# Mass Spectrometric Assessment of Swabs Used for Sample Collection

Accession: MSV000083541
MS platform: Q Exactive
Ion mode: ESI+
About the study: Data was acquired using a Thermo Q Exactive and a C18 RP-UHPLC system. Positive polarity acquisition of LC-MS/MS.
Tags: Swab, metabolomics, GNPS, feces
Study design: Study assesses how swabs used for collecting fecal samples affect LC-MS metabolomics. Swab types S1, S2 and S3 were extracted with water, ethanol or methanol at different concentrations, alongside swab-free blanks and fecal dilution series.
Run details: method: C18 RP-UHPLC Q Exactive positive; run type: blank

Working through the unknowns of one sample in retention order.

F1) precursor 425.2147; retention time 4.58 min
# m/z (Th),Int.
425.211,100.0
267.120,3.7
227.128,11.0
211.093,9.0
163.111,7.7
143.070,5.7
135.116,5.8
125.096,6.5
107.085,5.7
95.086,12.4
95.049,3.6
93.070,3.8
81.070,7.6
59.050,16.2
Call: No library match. No confident formula. Fragments with one fitting formula: 143.070 C7H11O3+, 135.116 C10H15+, 107.085 C8H11+, 95.086 C7H11+, 93.070 C7H9+, 81.070 C6H9+, 59.050 C3H7O+.

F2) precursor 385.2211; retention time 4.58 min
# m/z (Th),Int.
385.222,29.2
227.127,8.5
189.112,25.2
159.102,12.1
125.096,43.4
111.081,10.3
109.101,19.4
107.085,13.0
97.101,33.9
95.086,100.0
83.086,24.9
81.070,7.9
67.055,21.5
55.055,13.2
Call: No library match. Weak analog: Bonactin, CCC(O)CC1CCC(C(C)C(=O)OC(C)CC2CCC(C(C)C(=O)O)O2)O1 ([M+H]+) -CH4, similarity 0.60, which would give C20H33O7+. Candidate ion formulas, none certain: C20H33O7+ (score 0.76, explains 94%). Assuming C20H33O7+: peaks explained: 227.127 C12H19O4+, 189.112 C9H17O4+, 159.102 C8H15O3+, 125.096 C8H13O+, 111.081 C7H11O+, 109.101 C8H13+, 107.085 C8H11+, 97.101 C7H13+, 95.086 C7H11+, 83.086 C6H11+, 81.070 C6H9+, 67.055 C5H7+, 55.055 C4H7+.

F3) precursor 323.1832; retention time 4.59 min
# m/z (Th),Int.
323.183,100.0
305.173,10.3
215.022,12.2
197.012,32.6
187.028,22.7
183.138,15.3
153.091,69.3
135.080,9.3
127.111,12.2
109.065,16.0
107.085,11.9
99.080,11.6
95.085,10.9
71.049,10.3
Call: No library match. No confident formula. Losses from the precursor: H2O to 305.173. Fragments with one fitting formula: 109.065 C7H9O+, 107.085 C8H11+, 95.085 C7H11+, 71.049 C4H7O+.

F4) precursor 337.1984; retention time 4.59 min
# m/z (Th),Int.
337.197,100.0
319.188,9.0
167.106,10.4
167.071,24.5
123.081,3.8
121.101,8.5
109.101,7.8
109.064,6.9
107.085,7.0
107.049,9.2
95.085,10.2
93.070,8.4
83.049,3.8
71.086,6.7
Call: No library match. Candidate ion formulas, none certain: C17H30NaO5+ (score 0.47, explains 100%). Losses from the precursor: H2O to 319.188. Fragments with one fitting formula: 123.081 C8H11O+, 121.101 C9H13+, 109.101 C8H13+, 107.085 C8H11+, 107.049 C7H7O+, 95.085 C7H11+, 93.070 C7H9+, 71.086 C5H11+.

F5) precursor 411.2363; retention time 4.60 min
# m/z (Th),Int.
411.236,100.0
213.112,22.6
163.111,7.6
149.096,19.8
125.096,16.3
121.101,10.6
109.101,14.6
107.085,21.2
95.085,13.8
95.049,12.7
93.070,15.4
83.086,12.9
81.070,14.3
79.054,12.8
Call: Tentative composition C22H35O7+. Another ion of the same compound would help confirm this.
Annotated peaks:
- 411.236: precursor
- 213.112: C11H17O4+
- 163.111: C11H15O+
- 149.096: C10H13O+
- 125.096: C8H13O+
- 121.101: C9H13+
- 109.101: C8H13+
- 107.085: C8H11+
- 95.085: C7H11+
- 95.049: C6H7O+
- 93.070: C7H9+
- 83.086: C6H11+
- 81.070: C6H9+
- 79.054: C6H7+

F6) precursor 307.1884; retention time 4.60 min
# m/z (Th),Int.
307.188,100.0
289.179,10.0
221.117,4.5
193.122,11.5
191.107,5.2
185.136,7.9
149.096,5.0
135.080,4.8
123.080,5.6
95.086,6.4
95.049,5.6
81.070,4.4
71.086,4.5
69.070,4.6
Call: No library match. No confident formula. Losses from the precursor: H2O to 289.179. Fragments with one fitting formula: 95.086 C7H11+, 95.049 C6H7O+, 81.070 C6H9+, 71.086 C5H11+, 69.070 C5H9+.

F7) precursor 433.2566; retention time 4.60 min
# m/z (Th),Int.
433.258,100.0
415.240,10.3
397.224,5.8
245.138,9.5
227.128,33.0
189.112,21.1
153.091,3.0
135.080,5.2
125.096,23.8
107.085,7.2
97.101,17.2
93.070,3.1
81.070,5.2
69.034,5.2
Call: Ion C23H38NaO6+, likely [M+Na]+ of C23H38O6; structure open. This scan alone may not settle the call.
Annotated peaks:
- 433.258: precursor
- 245.138: C12H21O5+
- 227.128: C12H19O4+
- 189.112: C9H17O4+
- 153.091: C9H13O2+
- 135.080: C9H11O+
- 125.096: C8H13O+
- 107.085: C8H11+
- 97.101: C7H13+
- 93.070: C7H9+
- 81.070: C6H9+
- 69.034: C4H5O+

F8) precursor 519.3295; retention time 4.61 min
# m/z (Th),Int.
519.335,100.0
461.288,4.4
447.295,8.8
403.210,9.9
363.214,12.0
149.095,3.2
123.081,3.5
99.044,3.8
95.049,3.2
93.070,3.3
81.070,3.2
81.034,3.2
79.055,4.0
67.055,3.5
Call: Tentative composition C30H47O7+. This scan alone may not settle the call.
Candidates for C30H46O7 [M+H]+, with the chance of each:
- Cucurbitacin F, CC(C)(O)C=CC(=O)C(C)(O)C1C(O)CC2(C)C3CC=C4C(CC(O)C(O)C4(C)C)C3(C)C(=O)CC12C (0.12)
- something else (0.88)
Annotated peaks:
- 519.335: precursor
- 461.288: C27H41O6+ (C3H6O lost)
- 403.210: C23H31O6+
- 149.095: C10H13O+
- 123.081: C8H11O+
- 99.044: C5H7O2+
- 95.049: C6H7O+
- 93.070: C7H9+
- 81.070: C6H9+
- 81.034: C5H5O+
- 79.055: C6H7+
- 67.055: C5H7+

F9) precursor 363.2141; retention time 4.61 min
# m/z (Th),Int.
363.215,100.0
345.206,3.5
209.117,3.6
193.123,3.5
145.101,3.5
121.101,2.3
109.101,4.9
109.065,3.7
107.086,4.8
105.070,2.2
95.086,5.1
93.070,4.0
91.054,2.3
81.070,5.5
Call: Tentative composition C21H31O5+.
Annotated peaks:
- 363.215: precursor
- 345.206: C21H29O4+ (H2O lost)
- 209.117: C12H17O3+
- 193.123: C12H17O2+
- 145.101: C11H13+
- 121.101: C9H13+
- 109.101: C8H13+
- 109.065: C7H9O+
- 107.086: C8H11+
- 105.070: C8H9+
- 95.086: C7H11+
- 93.070: C7H9+
- 91.054: C7H7+
- 81.070: C6H9+

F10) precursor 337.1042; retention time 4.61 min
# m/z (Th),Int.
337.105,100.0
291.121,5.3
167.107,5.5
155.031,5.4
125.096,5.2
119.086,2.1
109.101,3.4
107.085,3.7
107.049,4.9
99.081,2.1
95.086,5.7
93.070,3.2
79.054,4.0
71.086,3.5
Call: Ion C18H18NaO5+, likely [M+Na]+ of C18H18O5; structure open.
Annotated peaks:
- 337.105: precursor
- 167.107: C10H15O2+
- 155.031: C5H8NaO4+
- 125.096: C8H13O+
- 119.086: C9H11+
- 109.101: C8H13+
- 107.085: C8H11+
- 107.049: C7H7O+
- 99.081: C6H11O+
- 95.086: C7H11+
- 93.070: C7H9+
- 79.054: C6H7+
- 71.086: C5H11+

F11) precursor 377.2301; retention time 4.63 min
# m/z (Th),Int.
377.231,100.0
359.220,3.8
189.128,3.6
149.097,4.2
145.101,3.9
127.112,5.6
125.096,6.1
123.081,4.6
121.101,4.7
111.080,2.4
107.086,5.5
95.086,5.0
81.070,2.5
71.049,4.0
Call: Tentative composition C22H33O5+.
Annotated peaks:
- 377.231: precursor
- 189.128: C13H17O+
- 149.097: C10H13O+
- 145.101: C11H13+
- 127.112: C8H15O+
- 125.096: C8H13O+
- 123.081: C8H11O+
- 121.101: C9H13+
- 111.080: C7H11O+
- 107.086: C8H11+
- 95.086: C7H11+
- 81.070: C6H9+
- 71.049: C4H7O+

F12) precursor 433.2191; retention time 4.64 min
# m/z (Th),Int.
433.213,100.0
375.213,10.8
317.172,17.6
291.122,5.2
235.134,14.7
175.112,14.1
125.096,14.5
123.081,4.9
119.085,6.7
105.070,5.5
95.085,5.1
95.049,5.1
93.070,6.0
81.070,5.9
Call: Tentative composition C22H34NaO7+.
Annotated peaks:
- 375.213: C20H32NaO5+ (C2H2O2 lost)
- 317.172: C17H26NaO4+
- 235.134: C14H19O3+
- 175.112: C12H15O+
- 125.096: C8H13O+
- 123.081: C8H11O+
- 119.085: C9H11+
- 105.070: C8H9+
- 95.085: C7H11+
- 95.049: C6H7O+
- 93.070: C7H9+
- 81.070: C6H9+

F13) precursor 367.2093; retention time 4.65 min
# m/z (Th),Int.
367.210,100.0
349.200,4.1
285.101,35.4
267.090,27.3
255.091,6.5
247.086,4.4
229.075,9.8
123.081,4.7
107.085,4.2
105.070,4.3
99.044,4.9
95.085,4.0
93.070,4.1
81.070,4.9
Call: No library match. No confident formula. Losses from the precursor: H2O to 349.200. Fragments with one fitting formula: 123.081 C8H11O+, 107.085 C8H11+, 105.070 C8H9+, 95.085 C7H11+, 93.070 C7H9+, 81.070 C6H9+.

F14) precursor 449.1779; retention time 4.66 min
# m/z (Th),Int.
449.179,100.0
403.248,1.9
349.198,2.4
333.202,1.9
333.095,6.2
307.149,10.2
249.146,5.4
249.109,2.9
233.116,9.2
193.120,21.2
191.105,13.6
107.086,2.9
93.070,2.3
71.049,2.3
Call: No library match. No confident formula. Fragments with one fitting formula: 107.086 C8H11+, 93.070 C7H9+, 71.049 C4H7O+.

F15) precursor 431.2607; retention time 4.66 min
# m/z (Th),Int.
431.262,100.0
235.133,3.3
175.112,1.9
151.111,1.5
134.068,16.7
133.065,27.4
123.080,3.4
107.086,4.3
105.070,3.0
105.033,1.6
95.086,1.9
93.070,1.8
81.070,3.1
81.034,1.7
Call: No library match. No confident formula. Fragments with one fitting formula: 123.080 C8H11O+, 107.086 C8H11+, 105.070 C8H9+, 95.086 C7H11+, 93.070 C7H9+, 81.070 C6H9+, 81.034 C5H5O+.
